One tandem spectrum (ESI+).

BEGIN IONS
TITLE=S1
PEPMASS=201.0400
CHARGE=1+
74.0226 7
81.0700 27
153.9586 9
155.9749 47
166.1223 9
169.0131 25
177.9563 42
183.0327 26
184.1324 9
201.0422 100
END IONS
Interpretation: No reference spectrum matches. Formula: undetermined. Losses from the precursor: CH4O to 169.0131. Observed at 1.8 min.

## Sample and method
Mass spectrometer: Q Exactive
Preparation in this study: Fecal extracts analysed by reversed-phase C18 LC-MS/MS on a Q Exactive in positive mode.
Run details: run type: medium control
Data set: ONR Primary - Rat - fecal
Keywords: ONR, Stool, metabolomics, sleep, GNPS
